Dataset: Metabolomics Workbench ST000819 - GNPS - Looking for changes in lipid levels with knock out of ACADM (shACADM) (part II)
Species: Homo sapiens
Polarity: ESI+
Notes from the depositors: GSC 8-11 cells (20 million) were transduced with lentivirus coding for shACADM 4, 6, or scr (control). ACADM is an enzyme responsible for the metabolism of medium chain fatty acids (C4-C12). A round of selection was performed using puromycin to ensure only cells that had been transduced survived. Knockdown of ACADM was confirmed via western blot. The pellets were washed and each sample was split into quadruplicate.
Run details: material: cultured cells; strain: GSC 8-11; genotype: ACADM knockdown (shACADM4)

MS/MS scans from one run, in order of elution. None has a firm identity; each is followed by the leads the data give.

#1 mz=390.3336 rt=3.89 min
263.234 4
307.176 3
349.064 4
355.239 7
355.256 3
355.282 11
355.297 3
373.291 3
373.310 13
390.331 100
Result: Precursor loses NH3 to 373.310, H2O + NH3 to 355.297. Formula: undetermined. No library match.

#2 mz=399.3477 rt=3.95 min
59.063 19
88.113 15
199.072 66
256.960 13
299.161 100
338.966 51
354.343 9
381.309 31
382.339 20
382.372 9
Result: Small ions: 88.113 C5H14N+. Formula: undetermined. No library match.

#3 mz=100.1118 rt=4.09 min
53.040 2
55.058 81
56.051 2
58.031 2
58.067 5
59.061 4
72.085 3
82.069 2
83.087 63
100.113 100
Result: Best ion formula, uncertain: C6H14N+. Another ion of the same compound would help confirm this.

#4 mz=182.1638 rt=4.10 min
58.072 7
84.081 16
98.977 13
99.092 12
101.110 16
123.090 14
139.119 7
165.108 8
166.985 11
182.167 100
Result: Precursor loses C3H9N to 123.090. Small ions: 99.092 C5H11N2+, 84.081 C5H10N+. Commonly read as 84.081 (lysine or pipecolate immonium), though other structures fit. Formula: undetermined. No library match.

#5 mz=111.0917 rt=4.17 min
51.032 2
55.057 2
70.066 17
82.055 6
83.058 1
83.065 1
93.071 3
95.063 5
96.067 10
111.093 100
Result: Best ion formula, uncertain: C6H11N2+. This spectrum alone may not be enough to confirm it.

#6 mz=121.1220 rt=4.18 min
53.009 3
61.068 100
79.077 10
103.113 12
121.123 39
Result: Best ion formula, uncertain: C6H17O2+. Much of the strong signal is not assigned to this ion.

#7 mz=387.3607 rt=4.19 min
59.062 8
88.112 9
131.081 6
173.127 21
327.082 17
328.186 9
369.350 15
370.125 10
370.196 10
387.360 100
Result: Best ion formula, uncertain: C27H47O+.

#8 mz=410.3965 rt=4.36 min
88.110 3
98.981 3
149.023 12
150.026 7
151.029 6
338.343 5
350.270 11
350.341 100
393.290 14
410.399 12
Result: Candidate ion formulas, none certain: C26H52NO2+ (33% of fragment height). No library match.

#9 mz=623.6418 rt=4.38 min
184.072 9
312.326 100 C20H42NO+
623.643 23 C40H83N2O2+ (precursor)
Result: Best ion formula, uncertain: C40H83N2O2+.

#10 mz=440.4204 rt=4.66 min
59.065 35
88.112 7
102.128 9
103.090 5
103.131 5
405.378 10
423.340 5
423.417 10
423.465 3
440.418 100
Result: Small ions: 102.128 C6H16N+, 88.112 C5H14N+. Formula: undetermined. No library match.

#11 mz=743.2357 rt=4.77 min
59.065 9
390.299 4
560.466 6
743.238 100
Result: Best ion formula, uncertain: C33H43O19+.

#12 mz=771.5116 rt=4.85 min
184.073 13 C9H12O4+•
311.255 10
335.259 14 C21H35O3+
337.272 100 C21H37O3+
339.293 15
363.288 14 C23H39O3+
711.430 19
735.492 10 C42H72O8P+
762.391 9
762.423 10
Result: Likely formula C42H75O10P ([M+H]+, ion C42H76O10P+).

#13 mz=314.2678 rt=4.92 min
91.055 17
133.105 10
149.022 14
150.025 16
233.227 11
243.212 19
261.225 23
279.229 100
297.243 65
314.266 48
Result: Likely formula C18H32O3 ([M+NH4]+, ion C18H36NO3+).

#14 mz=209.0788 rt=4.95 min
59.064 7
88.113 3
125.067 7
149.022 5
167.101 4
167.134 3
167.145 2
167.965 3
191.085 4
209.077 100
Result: Formula: undetermined. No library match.

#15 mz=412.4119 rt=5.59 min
88.116 1
212.235 24
227.200 18 C14H27O2+
230.248 8 C14H32NO+
325.293 1
377.299 2
395.388 3 C26H51O2+
412.415 100 C26H54NO2+ (precursor)
Result: Likely formula C26H53NO2 ([M+H]+, ion C26H54NO2+). Likely class: Fatty Acyls.
Ranked candidates for C26H53NO2 [M+H]+: 0.14 CCCCCCCCCCCCNCCOC(=O)CCCCCCCCCCC (in silico); 0.86 other

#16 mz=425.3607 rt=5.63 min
71.087 16
81.073 5
85.103 10
109.066 8
127.075 8 C7H11O2+
127.150 18
155.070 68 C8H11O3+
281.211 48 C17H29O3+
299.228 7
425.362 100 C26H49O4+ (precursor)
Result: Best ion formula, uncertain: C26H49O4+. This spectrum alone may not be enough to confirm it.
Ranked candidates for C26H48O4 [M+H]+: 0.30 DINCH, CC(C)CCCCCCOC(=O)C1CCCCC1C(=O)OCCCCCCC(C)C; 0.03 CC(C)CCCCCCCOC(=O)C1CCCCC1C(=O)OCCCCCC(C)C; 0.67 other

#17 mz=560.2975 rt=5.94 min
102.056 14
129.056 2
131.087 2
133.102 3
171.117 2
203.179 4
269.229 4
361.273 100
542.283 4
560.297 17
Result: Candidate ion formulas, none certain: C26H46N3O8S+ (56% of fragment height). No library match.

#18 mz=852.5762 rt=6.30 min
102.056 3
184.072 4 C5H15NO4P+
567.288 5
636.540 15
653.550 70
667.566 18
794.585 3
835.535 3
835.567 15 C47H82NO9P+•
852.589 100
Result: Tentatively the lipid PS 41:5 (C47H82NO10P, [M+H]+).

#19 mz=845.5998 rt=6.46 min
629.547 100
828.571 17 C45H83NO10P+
845.600 24 C45H86N2O10P+ (precursor)
Result: Likely the lipid PS 39:3 (C45H82NO10P, [M+NH4]+).

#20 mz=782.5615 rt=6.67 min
146.982 1 C2H5NaO4P+
184.073 8
577.517 2
593.546 2
599.498 8 C37H68NaO4+
641.538 2
723.489 11 C39H73NaO8P+
760.581 12
761.583 10
782.565 100 C42H82NNaO8P+ (precursor)
Result: Best ion formula, uncertain: C42H82NNaO8P+.

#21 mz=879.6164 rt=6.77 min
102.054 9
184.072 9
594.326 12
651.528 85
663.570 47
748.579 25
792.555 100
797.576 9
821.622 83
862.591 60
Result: Precursor loses NH3 to 862.591. Small ions: 102.054 C4H8NO2+. Formula: undetermined. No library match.

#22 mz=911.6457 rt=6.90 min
627.530 100 C36H71N2O6+
633.585 21
634.580 93
681.578 14
768.552 88 C43H79NO8P+
794.611 12
796.618 27 C46H87NO7P+
812.604 24
824.605 13
894.599 22
Result: Best ion formula, uncertain: C50H92N2O10P+.

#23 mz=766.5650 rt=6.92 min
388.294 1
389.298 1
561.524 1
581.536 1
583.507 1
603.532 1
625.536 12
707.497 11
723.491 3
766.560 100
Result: Best ion formula, uncertain: C44H79NO7P+. What was isolated is the M+2 isotope of that ion.

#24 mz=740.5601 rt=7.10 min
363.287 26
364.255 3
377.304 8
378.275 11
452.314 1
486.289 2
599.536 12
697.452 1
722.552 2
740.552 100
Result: Formula: undetermined. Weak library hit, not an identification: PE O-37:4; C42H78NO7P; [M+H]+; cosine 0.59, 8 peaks. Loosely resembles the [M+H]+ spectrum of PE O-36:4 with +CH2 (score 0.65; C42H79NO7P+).

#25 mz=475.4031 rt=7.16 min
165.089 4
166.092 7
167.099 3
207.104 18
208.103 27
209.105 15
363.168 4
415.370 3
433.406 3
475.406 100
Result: Best ion formula, uncertain: C31H53O3+. What was isolated is the M+2 isotope of that ion.

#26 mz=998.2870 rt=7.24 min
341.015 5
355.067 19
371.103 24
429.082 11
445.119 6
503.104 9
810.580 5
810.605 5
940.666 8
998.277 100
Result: Likely siloxane background ion.

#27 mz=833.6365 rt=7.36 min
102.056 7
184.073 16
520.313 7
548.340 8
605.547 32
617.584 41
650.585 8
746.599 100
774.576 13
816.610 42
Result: Precursor loses NH3 to 816.610. Small ions: 102.056 C4H8NO2+. Formula: undetermined. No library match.

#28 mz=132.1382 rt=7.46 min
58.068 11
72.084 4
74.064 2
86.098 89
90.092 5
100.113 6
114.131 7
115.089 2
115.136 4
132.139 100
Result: Composition C7H18NO+; not identified further. A better scan would help confirm this. Much of the strong signal is not assigned to this ion.

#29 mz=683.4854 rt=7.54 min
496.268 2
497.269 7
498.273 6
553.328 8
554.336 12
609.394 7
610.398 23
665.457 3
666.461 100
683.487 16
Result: Precursor loses NH3 to 666.461. Candidate ion formulas, none certain: C43H63N4O3+ (92% of fragment height). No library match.

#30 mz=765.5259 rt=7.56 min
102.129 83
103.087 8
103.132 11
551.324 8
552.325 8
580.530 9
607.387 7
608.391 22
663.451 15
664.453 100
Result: Small ions: 103.087 C4H11N2O+, 102.129 C6H16N+. Formula: undetermined. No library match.

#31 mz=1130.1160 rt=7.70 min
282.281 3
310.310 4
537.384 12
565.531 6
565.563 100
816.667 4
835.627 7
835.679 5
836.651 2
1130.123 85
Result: Best ion formula, uncertain: C72H145N4O4+. Another ion of the same compound would help confirm this. Much of the strong signal is not assigned to this ion.

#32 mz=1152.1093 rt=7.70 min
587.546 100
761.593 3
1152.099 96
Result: Best ion formula, uncertain: C72H144N4NaO4+. Another ion of the same compound would help confirm this.

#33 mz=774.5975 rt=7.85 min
184.073 27 C5H15NO4P+
633.578 100 C41H77O4+
Result: Composition C43H85NO8P+; not identified further. Likely class: Glycerophospholipids.

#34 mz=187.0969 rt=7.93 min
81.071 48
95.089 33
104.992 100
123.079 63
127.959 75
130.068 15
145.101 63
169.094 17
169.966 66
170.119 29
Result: Small ions: 145.101 C11H13+, 81.071 C6H9+. Formula: undetermined. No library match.
